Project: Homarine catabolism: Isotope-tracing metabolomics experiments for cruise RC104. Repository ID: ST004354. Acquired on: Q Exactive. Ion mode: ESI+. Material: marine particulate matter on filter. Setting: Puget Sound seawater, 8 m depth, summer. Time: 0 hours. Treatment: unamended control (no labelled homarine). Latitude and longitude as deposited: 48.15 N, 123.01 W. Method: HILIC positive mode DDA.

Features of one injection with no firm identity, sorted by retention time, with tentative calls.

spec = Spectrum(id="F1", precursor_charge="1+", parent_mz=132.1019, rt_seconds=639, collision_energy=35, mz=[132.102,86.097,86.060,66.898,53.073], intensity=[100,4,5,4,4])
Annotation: Likely formula C6H13NO2 ([M+H]+, ion C6H14NO2+).
Peaks: m/z 132.102 precursor; m/z 86.097 C5H12N+ loss of CH2O2; m/z 86.060 C4H8NO+ loss of C2H6O
Structure candidates for C6H13NO2 [M+H]+, most likely first: Leucine, CC(C)CC(N)C(=O)O, p=11%; Isoleucine, CCC(C)C(N)C(=O)O, p=4%; other, p=85%

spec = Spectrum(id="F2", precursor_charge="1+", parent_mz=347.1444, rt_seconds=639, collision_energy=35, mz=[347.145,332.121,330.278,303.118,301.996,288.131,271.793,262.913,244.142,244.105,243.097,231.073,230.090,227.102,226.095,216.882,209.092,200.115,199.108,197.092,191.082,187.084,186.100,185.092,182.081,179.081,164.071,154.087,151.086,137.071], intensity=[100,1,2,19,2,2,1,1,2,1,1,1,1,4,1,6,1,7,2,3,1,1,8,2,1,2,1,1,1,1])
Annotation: [M+H]+ of C14H22N2O8, probably Porphyra-334, COC1=C(NC(C(=O)O)C(C)O)CC(O)(CO)CC1=NCC(=O)O.
Peaks: m/z 347.145 precursor; m/z 227.102 C10H15N2O4+; m/z 209.092 C10H13N2O3+; m/z 199.108 C9H15N2O3+; m/z 197.092 C9H13N2O3+; m/z 185.092 C8H13N2O3+; m/z 182.081 C9H12NO3+; m/z 179.081 C9H11N2O2+; m/z 164.071 C9H10NO2+; m/z 154.087 C8H12NO2+; m/z 151.086 C8H11N2O+; m/z 137.071 C7H9N2O+
Structure candidates for C14H22N2O8 [M+H]+, most likely first: Porphyra-334, COC1=C(NC(C(=O)O)C(C)O)CC(O)(CO)CC1=NCC(=O)O, p=77%; other, p=23%

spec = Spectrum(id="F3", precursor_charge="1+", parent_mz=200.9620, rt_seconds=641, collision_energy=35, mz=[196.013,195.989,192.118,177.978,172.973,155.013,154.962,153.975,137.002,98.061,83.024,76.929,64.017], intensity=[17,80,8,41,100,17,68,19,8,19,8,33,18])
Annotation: Reads as inorganic or metal-containing ion. The spectrum may be mixed.

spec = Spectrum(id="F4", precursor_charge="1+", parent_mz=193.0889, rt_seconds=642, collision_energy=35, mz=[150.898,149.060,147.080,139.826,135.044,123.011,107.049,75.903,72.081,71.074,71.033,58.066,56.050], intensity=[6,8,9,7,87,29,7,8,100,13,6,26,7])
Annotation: Ion formula C8H17O3S+; adduct and structure open. A better scan would help confirm this. Much of the strong signal is not assigned to this ion.

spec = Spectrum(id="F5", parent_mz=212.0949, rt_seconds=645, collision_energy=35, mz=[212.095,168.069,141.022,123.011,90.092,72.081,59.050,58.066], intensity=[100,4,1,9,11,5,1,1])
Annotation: Ion formula C7H18NO4S+; adduct and structure open.
Peaks: m/z 212.095 precursor; m/z 168.069 C5H14NO3S+ loss of C2H4O; m/z 141.022 C3H9O4S+ loss of C4H9N; m/z 123.011 C3H7O3S+ loss of C4H11NO; m/z 90.092 C4H12NO+; m/z 72.081 C4H10N+; m/z 59.050 C3H7O+; m/z 58.066 C3H8N+
Structure candidates for C7H17NO4S [M+H]+, most likely first: C[N+](C)(CCO)CCCS(=O)(=O)[O-], p=30%; other, p=70%

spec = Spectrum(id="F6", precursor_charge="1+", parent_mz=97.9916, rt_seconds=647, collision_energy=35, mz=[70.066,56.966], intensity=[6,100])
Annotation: Reads as inorganic or metal-containing ion.

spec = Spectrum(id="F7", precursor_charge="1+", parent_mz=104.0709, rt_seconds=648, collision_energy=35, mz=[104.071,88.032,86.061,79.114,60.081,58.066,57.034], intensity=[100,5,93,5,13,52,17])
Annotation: [M+H]+ of C4H9NO2, probably 3-aminoisobutanoic acid, CC(CN)C(=O)O.
Peaks: m/z 104.071 precursor; m/z 86.061 C4H8NO+ loss of H2O; m/z 60.081 C3H10N+ loss of CO2; m/z 58.066 C3H8N+ loss of CH2O2; m/z 57.034 C3H5O+ loss of CH5NO
Structure candidates for C4H9NO2 [M+H]+, most likely first: 3-aminoisobutanoic acid, CC(CN)C(=O)O, p=79%; other, p=21%

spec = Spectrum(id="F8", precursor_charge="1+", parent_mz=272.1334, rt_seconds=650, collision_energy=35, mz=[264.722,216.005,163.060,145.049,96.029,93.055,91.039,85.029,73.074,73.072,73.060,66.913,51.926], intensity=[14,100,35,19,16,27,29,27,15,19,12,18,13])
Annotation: Best ion formula, uncertain: C9H22NO8+. A better scan would help confirm this.

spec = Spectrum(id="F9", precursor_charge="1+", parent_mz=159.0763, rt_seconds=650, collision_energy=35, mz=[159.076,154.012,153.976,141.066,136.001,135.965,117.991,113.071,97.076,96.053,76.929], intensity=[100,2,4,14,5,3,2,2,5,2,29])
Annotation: Best ion formula, uncertain: C6H11N2O3+.

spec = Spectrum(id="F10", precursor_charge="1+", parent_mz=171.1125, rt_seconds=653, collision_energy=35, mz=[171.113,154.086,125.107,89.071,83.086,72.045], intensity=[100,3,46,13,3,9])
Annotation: Likely formula C8H14N2O2 ([M+H]+, ion C8H15N2O2+). The spectrum may be mixed.
Peaks: m/z 171.113 precursor; m/z 154.086 C8H12NO2+ loss of NH3; m/z 125.107 C7H13N2+ loss of CH2O2; m/z 89.071 C3H9N2O+ loss of C5H6O; m/z 83.086 C6H11+ loss of C2H4N2O2; m/z 72.045 C3H6NO+ loss of C5H9NO

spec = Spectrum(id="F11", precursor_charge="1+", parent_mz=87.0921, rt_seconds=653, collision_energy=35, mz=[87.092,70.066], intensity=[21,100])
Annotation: Likely formula C4H10N2 ([M+H]+, ion C4H11N2+).
Peaks: m/z 87.092 precursor; m/z 70.066 C4H8N+ loss of NH3
Structure candidates for C4H10N2 [M+H]+, most likely first: 2-methylprop-1-ene-1,1-diamine, CC(C)=C(N)N, p=11%; 1-imino-2-methylpropan-2-amine, CC(C)(N)C=N, p=4%; but-3-ene-1,1-diamine, C=CCC(N)N, p=4%; 2-(methylideneamino)propan-2-amine, C=NC(C)(C)N, p=4%; pyrrolidin-3-amine, NC1CCNC1, p=3%; other, p=74%

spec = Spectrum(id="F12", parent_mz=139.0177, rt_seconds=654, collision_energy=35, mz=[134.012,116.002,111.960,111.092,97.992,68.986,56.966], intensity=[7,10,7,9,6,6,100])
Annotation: Likely calcium adduct ion: CaC4H7N2O+. A better scan would help confirm this.

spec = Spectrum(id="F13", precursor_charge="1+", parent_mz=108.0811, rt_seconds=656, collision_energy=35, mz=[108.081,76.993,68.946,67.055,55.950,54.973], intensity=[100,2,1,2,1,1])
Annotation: Best ion formula, uncertain: C7H10N+. A better scan would help confirm this.

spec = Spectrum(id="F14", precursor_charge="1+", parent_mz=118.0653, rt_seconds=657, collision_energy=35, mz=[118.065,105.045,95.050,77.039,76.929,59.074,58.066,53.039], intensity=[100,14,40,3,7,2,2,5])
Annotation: Best ion formula, uncertain: C8H8N+.

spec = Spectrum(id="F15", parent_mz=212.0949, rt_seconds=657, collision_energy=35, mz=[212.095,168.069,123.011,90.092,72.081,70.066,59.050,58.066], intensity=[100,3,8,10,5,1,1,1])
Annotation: Ion formula C7H18NO4S+; adduct and structure open. Likely class: Organic sulfonic acids and derivatives.
Peaks: m/z 212.095 precursor; m/z 168.069 C5H14NO3S+ loss of C2H4O; m/z 123.011 C3H7O3S+ loss of C4H11NO; m/z 90.092 C4H12NO+; m/z 72.081 C4H10N+; m/z 70.066 C4H8N+; m/z 59.050 C3H7O+; m/z 58.066 C3H8N+
Structure candidates for C7H17NO4S [M+H]+, most likely first: C[N+](C)(CCO)CCCS(=O)(=O)[O-], p=30%; other, p=70%

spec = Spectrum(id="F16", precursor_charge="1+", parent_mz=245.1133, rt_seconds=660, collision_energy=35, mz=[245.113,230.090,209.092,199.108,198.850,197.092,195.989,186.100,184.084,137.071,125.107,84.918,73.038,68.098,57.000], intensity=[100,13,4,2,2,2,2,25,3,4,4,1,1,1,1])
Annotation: [M+H]+ of C10H16N2O5, probably Palythine, COC1=C(NCC(=O)O)CC(O)(CO)CC1=N. Likely class: Carboxylic acids and derivatives.
Peaks: m/z 245.113 precursor; m/z 230.090 C9H14N2O5+•; m/z 209.092 C10H13N2O3+ loss of 2 H2O; m/z 199.108 C9H15N2O3+ loss of CH2O2; m/z 197.092 C9H13N2O3+ loss of CH4O2; m/z 184.084 C8H12N2O3+•; m/z 137.071 C7H9N2O+; m/z 125.107 C7H13N2+
Structure candidates for C10H16N2O5 [M+H]+, most likely first: Palythine, COC1=C(NCC(=O)O)CC(O)(CO)CC1=N, p=77%; other, p=23%
